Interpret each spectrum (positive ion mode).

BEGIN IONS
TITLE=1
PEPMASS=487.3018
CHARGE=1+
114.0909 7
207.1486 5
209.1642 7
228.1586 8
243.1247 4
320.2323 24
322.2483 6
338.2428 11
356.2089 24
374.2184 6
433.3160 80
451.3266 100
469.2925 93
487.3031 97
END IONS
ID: Precursor loses H2O to 469.2925, HCl to 451.3266. Small ions: 114.0909 C6H12NO+. Candidate ion formulas, none certain: C24H44ClN4O4+ (98% of fragment height). Observed at 6.9 min.

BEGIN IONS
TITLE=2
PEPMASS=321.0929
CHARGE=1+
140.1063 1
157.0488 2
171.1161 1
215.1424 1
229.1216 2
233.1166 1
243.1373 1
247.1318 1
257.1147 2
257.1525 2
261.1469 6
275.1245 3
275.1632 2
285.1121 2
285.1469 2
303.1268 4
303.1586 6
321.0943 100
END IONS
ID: The ion is C14H18NaO7+. Another ion of the same compound would help confirm this. Observed at 6.8 min.

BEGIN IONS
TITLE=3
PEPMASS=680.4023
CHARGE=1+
59.0487 7 C3H7O+
73.0280 98 C3H5O2+
87.0436 15 C4H7O2+
89.0592 95 C4H9O2+
103.0386 5 C4H7O3+
107.0698 9 C4H11O3+
117.0542 100 C5H9O3+
117.0906 4 C6H13O2+
131.0698 6 C6H11O3+
133.0855 81 C6H13O3+
161.0804 11 C7H13O4+
177.1116 14 C8H17O4+
205.1068 9 C9H17O5+
END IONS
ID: C29H62NO16+; most likely C29H58O16 as [M+NH4]+. No structure assigned. Confidence 0.89. Observed at 8.1 min.
Chance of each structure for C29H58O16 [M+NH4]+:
O=COCCOCCOCCOCCOCCOCCOCCOCCOCCOCCOCCOCCOCCOCCO (in silico): 18%
O=C(O)CCOCCOCCOCCOCCOCCOCCOCCOCCOCCOCCOCCOCCOCCO: 7%
COC(=O)COCCOCCOCCOCCOCCOCCOCCOCCOCCOCCOCCOCCOCCO: 4%
none of these: 71%

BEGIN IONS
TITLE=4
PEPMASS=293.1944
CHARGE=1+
101.0593 100 C5H9O2+
189.0542 7
253.0701 32
END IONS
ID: C14H29O6+; most likely C14H28O6 as [M+H]+. No structure assigned. Confidence 0.90. Observed at 9.0 min.

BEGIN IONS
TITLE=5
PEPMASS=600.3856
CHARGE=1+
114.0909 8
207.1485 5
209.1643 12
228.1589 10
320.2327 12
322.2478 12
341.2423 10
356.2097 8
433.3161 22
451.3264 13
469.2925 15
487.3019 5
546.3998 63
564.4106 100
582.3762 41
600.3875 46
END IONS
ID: Precursor loses H2O to 582.3762, HCl to 564.4106. Small ions: 114.0909 C6H12NO+. Observed at 7.8 min.

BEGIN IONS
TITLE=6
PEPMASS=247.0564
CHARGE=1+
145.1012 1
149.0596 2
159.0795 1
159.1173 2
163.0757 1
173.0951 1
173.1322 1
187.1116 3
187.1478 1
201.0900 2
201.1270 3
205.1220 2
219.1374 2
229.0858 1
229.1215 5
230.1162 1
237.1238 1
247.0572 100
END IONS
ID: Tentative composition C6H16O8P+. The call may need more than this one scan. Observed at 8.0 min.

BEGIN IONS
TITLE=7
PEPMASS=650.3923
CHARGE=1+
87.0437 100 C4H7O2+
89.0593 30 C4H9O2+
131.0699 6 C6H11O3+
133.0856 26 C6H13O3+
177.1118 5 C8H17O4+
END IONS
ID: Likely CC(=O)OCCOCCOCCOCCOCCOCCOCCOCCOCCOCCOCCOCCOCCO (C28H56O15, [M+NH4]+). Likely class: Carboxylic acids and derivatives. Confidence 0.75. Observed at 8.2 min.
Chance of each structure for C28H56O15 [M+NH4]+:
CC(=O)OCCOCCOCCOCCOCCOCCOCCOCCOCCOCCOCCOCCOCCO: 75%
none of these: 25%

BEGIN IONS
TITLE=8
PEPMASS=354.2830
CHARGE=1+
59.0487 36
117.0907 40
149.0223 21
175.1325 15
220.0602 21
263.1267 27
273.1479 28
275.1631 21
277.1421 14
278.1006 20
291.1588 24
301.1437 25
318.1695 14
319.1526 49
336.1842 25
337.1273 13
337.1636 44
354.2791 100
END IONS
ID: Small ions: 117.0907 C6H13O2+, 59.0487 C3H7O+. Observed at 8.0 min.

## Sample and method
Source given for the study: environmental samples
Instrument: LTQ Orbitrap Elite
Extract: solid phase extraction, PPL 200 mg
Material: bulk seawater dissolved organic matter
Data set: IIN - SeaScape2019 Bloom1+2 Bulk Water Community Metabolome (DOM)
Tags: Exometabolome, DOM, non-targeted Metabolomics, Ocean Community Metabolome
